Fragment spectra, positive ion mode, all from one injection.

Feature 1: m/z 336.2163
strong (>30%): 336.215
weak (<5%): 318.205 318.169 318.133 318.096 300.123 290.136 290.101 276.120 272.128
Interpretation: Reads as calcium adduct ion (CaC13H34N3O4+). Estimated probability 0.58. Elutes at 3.3 min.

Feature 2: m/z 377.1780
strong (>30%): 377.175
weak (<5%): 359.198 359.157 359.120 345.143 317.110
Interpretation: Tentative composition C15H30NaO9+. Another ion of the same compound would help confirm this. Elutes at 3.7 min.

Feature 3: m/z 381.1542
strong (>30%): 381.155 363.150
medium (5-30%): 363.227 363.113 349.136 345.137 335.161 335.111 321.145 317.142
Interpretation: C19H25O8+; most likely C19H24O8 as [M+H]+. No structure assigned. Elutes at 3.6 min.

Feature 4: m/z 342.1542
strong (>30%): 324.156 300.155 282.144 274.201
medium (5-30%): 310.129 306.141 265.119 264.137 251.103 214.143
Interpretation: No confident formula. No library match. Elutes at 3.6 min.

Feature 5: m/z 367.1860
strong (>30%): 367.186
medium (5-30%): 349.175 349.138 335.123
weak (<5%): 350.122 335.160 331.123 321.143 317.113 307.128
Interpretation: Tentative composition C21H28NaO4+. Elutes at 3.3 min.

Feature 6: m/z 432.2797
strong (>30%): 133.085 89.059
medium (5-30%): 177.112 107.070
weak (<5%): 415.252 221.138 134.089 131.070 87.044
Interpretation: [M+NH4]+ of C18H38O10, probably Nonaethylene glycol, OCCOCCOCCOCCOCCOCCOCCOCCOCCO. Class: Organooxygen compounds. Estimated probability 0.88. Elutes at 3.5 min.
Chance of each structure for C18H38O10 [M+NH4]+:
- Nonaethylene glycol, OCCOCCOCCOCCOCCOCCOCCOCCOCCO 88%
- none of these 12%
Annotated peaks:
- 415.252 C18H39O10+ (loss of NH3)
- 177.112 C8H17O4+ from *CCOCCOCCOCCO
- 133.085 C6H13O3+ from *CCOCCOCCO
- 107.070 C4H11O3+ from *OCCOCCO
- 89.059 C4H9O2+ from *CCOCCO

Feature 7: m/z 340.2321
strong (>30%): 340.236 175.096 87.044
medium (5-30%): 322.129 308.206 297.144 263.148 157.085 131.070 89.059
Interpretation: Fragments with one fitting formula: 131.070 C6H11O3+, 89.059 C4H9O2+, 87.044 C4H7O2+. Ranked ion formulas (unconfirmed): C15H34NO7+ 0.28. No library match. Elutes at 3.6 min.

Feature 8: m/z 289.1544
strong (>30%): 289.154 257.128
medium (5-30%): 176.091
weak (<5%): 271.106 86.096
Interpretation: Tentatively COC(=O)c1ccc(C)cc1C1=NC(C)(C(C)C)C(=O)N1 (C16H20N2O3, [M+H]+). Estimated probability 0.59. Elutes at 3.2 min.
Chance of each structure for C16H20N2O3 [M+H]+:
- COC(=O)c1ccc(C)cc1C1=NC(C)(C(C)C)C(=O)N1 59%
- Imazamethabenz methyl (meta), COC(=O)c1cc(C)ccc1C1=NC(C)(C(C)C)C(=O)N1 16%
- Rollipyrrole, C=CC1=C(C)C(=O)NC1(C=C1NC(=O)C(CC)=C1C)OC 6%
- CCC1=C(C)C(=O)NC1=Cc1[nH]c(C)c(C(=O)OC)c1C 4%
- none of these 15%
Annotated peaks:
- 289.154 C16H21N2O3+ (precursor)
- 257.128 C15H17N2O2+ (loss of CH4O)
- 86.096 C5H12N+

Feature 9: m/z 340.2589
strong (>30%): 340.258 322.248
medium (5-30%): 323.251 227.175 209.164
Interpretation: [M+H]+ of C18H33N3O3, probably O=C1CCCCCNC(=O)CCCCCNC(=O)CCCCCN1. Class: Lactams. Estimated probability 0.75. Elutes at 3.3 min.
Chance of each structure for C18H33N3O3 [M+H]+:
- O=C1CCCCCNC(=O)CCCCCNC(=O)CCCCCN1 75%
- none of these 25%
Annotated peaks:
- 340.258 C18H34N3O3+ (precursor)
- 322.248 C18H32N3O2+ (loss of H2O)
- 227.175 C12H23N2O2+
- 209.164 C12H21N2O+

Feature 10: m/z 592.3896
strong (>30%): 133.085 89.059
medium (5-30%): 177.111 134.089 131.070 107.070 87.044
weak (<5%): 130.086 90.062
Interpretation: C26H58NO13+; most likely C26H54O13 as [M+NH4]+. No structure assigned. Class: Organooxygen compounds. Estimated probability 0.77. Elutes at 4.0 min.
Chance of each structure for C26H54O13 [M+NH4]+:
- CCOCCOCCOCCOCCOCCOCCOCCOCCOCCOCCOCCOCCO 43%
- OCCOCCOCCOCCOCCOCCCCOCCOCCOCCOCCOCCOCCO 5%
- none of these 52%
Annotated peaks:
- 177.111 C8H17O4+
- 133.085 C6H13O3+
- 131.070 C6H11O3+
- 107.070 C4H11O3+
- 89.059 C4H9O2+
- 87.044 C4H7O2+

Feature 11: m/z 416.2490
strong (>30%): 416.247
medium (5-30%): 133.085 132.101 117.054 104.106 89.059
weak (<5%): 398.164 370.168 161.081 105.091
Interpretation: The ion is C17H38NO10+. This scan alone may not settle the call. Estimated probability 0.96. Elutes at 3.9 min.
Annotated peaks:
- 416.247 C17H38NO10+ (precursor)
- 161.081 C7H13O4+
- 133.085 C6H13O3+
- 117.054 C5H9O3+
- 105.091 C5H13O2+
- 89.059 C4H9O2+

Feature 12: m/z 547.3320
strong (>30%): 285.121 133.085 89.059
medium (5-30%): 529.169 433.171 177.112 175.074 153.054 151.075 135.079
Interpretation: [M+H]+ of C24H50O13, probably dodecaethylene glycol, OCCOCCOCCOCCOCCOCCOCCOCCOCCOCCOCCOCCO. Class: Organooxygen compounds. Estimated probability 0.83. Elutes at 4.1 min.
Chance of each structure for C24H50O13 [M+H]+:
- dodecaethylene glycol, OCCOCCOCCOCCOCCOCCOCCOCCOCCOCCOCCOCCO 83%
- OCCOCCOCCOCCOCCOCCCCOCCOCCOCCOCCOCCOO 4%
- none of these 13%
Annotated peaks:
- 177.112 C8H17O4+ from *CCOCCOCCOCCO
- 175.074 C11H11O2+
- 153.054 C8H9O3+
- 151.075 C9H11O2+
- 135.079 C9H11O+
- 133.085 C6H13O3+ from *CCOCCOCCO
- 89.059 C4H9O2+ from *CCOCCO

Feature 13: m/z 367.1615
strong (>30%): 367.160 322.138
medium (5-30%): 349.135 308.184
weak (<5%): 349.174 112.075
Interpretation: Tentative composition C16H23N4O6+. This scan alone may not settle the call. Estimated probability 0.74. Elutes at 3.7 min.
Annotated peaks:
- 367.160 C16H23N4O6+ (precursor)
- 322.138 C15H20N3O5+ (loss of CH3NO)

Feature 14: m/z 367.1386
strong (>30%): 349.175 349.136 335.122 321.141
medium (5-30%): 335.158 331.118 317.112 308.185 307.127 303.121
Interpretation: Tentative composition C18H23O8+. This spectrum alone may not be enough to confirm it. Elutes at 3.6 min.

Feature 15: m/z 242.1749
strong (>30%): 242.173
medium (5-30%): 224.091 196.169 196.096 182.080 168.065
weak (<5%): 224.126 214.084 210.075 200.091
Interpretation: The ion is C13H24NO3+. This scan alone may not settle the call. Elutes at 3.2 min.

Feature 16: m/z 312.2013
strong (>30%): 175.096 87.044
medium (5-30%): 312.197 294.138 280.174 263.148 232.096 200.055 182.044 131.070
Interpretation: C13H30NO7+; most likely C13H26O7 as [M+NH4]+. No structure assigned. This scan alone may not settle the call. Estimated probability 0.89. Elutes at 3.6 min.
Annotated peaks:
- 312.197 C13H30NO7+ (precursor)
- 280.174 C12H26NO6+ (loss of CH4O)
- 263.148 C12H23O6+ (loss of CH7NO)
- 131.070 C6H11O3+
- 87.044 C4H7O2+

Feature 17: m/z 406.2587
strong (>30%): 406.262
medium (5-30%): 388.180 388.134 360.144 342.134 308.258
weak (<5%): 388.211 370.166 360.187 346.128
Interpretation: No confident formula. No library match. Elutes at 4.1 min.

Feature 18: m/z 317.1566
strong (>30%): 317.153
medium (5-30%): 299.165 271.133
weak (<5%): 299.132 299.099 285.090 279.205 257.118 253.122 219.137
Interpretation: Reads as calcium adduct ion (CaC13H29N2O2S+). Estimated probability 0.65. Elutes at 3.6 min.

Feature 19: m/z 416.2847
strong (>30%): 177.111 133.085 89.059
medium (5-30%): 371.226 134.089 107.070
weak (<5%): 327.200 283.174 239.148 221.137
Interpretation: C18H42NO9+; most likely C18H38O9 as [M+NH4]+. No structure assigned. Class: Organooxygen compounds. Estimated probability 0.84. Elutes at 3.2 min.
Chance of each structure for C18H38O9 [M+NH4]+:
- 3,6,9,12,15,18,21,24-octaoxahexacosan-1-ol, CCOCCOCCOCCOCCOCCOCCOCCOCCO 41%
- none of these 59%
Annotated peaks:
- 371.226 C16H35O9+ (loss of C2H7N)
- 327.200 C14H31O8+ (loss of C4H11NO)
- 283.174 C12H27O7+
- 177.111 C8H17O4+
- 133.085 C6H13O3+
- 107.070 C4H11O3+
- 89.059 C4H9O2+

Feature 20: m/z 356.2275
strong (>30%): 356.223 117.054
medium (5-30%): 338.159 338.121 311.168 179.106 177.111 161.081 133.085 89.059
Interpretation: Precursor loses C2H7N to 311.168. Ranked ion formulas (unconfirmed): C15H34NO8+ 0.68. Assuming C15H34NO8+: main product ions: 311.168 C13H27O8+, 179.106 C11H15O2+, 177.111 C8H17O4+, 161.081 C7H13O4+, 133.085 C6H13O3+, 117.054 C5H9O3+, 89.059 C4H9O2+. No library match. Elutes at 3.4 min.

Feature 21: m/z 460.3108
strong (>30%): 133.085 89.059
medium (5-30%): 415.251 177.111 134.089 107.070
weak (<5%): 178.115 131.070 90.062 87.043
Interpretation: Tentatively PEG-10EO, CCOCCOCCOCCOCCOCCOCCOCCOCCOCCO (C20H42O10, [M+NH4]+). Class: Organooxygen compounds. Estimated probability 0.55. Elutes at 3.5 min.
Chance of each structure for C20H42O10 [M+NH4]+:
- PEG-10EO, CCOCCOCCOCCOCCOCCOCCOCCOCCOCCO 55%
- none of these 45%
Annotated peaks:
- 415.251 C18H39O10+ (loss of C2H7N)
- 177.111 C8H17O4+
- 133.085 C6H13O3+
- 107.070 C4H11O3+
- 89.059 C4H9O2+
- 87.043 C4H7O2+

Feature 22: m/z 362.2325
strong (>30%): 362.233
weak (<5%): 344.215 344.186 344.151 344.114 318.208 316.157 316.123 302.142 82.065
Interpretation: The ion is C21H32NO4+. This scan alone may not settle the call. Elutes at 4.1 min.

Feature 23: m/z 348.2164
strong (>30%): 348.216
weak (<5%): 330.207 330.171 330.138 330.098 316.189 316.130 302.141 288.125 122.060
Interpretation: The ion is C20H30NO4+. This scan alone may not settle the call. Elutes at 3.9 min.

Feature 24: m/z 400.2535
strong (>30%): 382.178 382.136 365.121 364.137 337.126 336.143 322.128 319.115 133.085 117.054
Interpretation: The ion is C17H38NO9+. This scan alone may not settle the call. Elutes at 3.7 min.

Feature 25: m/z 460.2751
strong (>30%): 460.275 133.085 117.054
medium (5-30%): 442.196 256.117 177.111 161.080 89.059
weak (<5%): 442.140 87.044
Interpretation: [M+NH4]+ of C19H38O11, probably COC(=O)COCCOCCOCCOCCOCCOCCOCCOCCO. Class: Carboxylic acids and derivatives. Estimated probability 0.72. Elutes at 4.1 min.
Chance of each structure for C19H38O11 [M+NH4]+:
- COC(=O)COCCOCCOCCOCCOCCOCCOCCOCCO 72%
- O=C(O)CCOCCOCCOCCOCCOCCOCCOCCOCCO 5%
- none of these 23%
Annotated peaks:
- 460.275 C19H42NO11+ (precursor)
- 177.111 C8H17O4+ from *CCOCCOCCOCCO
- 161.080 C7H13O4+
- 133.085 C6H13O3+ from *CCOCCOCCO
- 117.054 C5H9O3+
- 89.059 C4H9O2+ from *CCOCCO
- 87.044 C4H7O2+

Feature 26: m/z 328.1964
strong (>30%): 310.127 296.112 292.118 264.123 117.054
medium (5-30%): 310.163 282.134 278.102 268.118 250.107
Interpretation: The ion is C13H30NO8+. This scan alone may not settle the call. Elutes at 3.4 min.

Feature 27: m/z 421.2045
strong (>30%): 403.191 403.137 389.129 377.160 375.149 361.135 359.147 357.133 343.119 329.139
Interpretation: Reads as metal adduct ion. Estimated probability 0.61. Elutes at 3.9 min.

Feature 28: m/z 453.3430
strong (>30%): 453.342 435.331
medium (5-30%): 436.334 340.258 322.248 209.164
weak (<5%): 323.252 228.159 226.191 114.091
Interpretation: Tentatively O=C1CCCCCNC(=O)CCCCCNC(=O)CCCCCNC(=O)CCCCCN1 (C24H44N4O4, [M+H]+). Class: Lactams. Estimated probability 0.65. Elutes at 3.9 min.
Chance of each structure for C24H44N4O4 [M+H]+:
- O=C1CCCCCNC(=O)CCCCCNC(=O)CCCCCNC(=O)CCCCCN1 65%
- none of these 35%
Annotated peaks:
- 453.342 C24H45N4O4+ (precursor)
- 435.331 C24H43N4O3+ (loss of H2O)
- 340.258 C18H34N3O3+
- 322.248 C18H32N3O2+
- 228.159 C12H22NO3+
- 226.191 C12H24N3O+
- 209.164 C12H21N2O+

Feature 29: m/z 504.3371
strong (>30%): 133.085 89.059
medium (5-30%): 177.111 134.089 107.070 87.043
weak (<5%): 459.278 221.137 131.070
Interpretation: Tentatively CCOCCOCCOCCOCCOCCOCCOCCOCCOCCOCCO (C22H46O11, [M+NH4]+). Class: Organooxygen compounds. Estimated probability 0.64. Elutes at 3.7 min.
Chance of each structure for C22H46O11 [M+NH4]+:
- CCOCCOCCOCCOCCOCCOCCOCCOCCOCCOCCO 64%
- OCCOCCOCCOCCOCCCCOCCOCCOCCOCCOCCO 3%
- none of these 33%
Annotated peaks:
- 177.111 C8H17O4+
- 133.085 C6H13O3+
- 107.070 C4H11O3+
- 89.059 C4H9O2+
- 87.043 C4H7O2+

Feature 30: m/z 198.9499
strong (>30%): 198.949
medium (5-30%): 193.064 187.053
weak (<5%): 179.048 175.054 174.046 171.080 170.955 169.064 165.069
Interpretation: The ion is C6H4BrN2O+. Another ion of the same compound would help confirm this. Elutes at 3.9 min.

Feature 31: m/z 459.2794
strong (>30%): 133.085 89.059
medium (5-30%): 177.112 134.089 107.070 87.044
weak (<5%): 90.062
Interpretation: [M+H]+ of C20H42O11, probably decaethylene glycol, OCCOCCOCCOCCOCCOCCOCCOCCOCCOCCO. Class: Organooxygen compounds. Estimated probability 0.71. Elutes at 3.7 min.
Chance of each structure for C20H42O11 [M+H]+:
- decaethylene glycol, OCCOCCOCCOCCOCCOCCOCCOCCOCCOCCO 71%
- none of these 29%
Annotated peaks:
- 177.112 C8H17O4+ from *CCOCCOCCOCCO
- 133.085 C6H13O3+ from *CCOCCOCCO
- 107.070 C4H11O3+ from *OCCOCCO
- 89.059 C4H9O2+ from *CCOCCO
- 87.044 C4H7O2+

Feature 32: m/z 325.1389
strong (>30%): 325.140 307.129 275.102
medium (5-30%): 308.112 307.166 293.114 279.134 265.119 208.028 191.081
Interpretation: C15H21N2O6+; most likely C15H20N2O6 as [M+H]+. No structure assigned. Elutes at 3.3 min.

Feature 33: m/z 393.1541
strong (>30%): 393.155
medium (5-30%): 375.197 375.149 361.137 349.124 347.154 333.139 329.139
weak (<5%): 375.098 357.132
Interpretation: Precursor loses 2 H2O to 357.132. No confident formula. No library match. Elutes at 4.1 min.

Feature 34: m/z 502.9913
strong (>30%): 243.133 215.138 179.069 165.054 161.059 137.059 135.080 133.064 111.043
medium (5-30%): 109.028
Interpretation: Fragments with one fitting formula: 137.059 C8H9O2+, 135.080 C9H11O+, 111.043 C6H7O2+, 109.028 C6H5O2+. No confident formula. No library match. Elutes at 3.4 min.

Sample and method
Source given for the study: environmental samples
Mass spectrometer: LTQ Orbitrap Elite
Study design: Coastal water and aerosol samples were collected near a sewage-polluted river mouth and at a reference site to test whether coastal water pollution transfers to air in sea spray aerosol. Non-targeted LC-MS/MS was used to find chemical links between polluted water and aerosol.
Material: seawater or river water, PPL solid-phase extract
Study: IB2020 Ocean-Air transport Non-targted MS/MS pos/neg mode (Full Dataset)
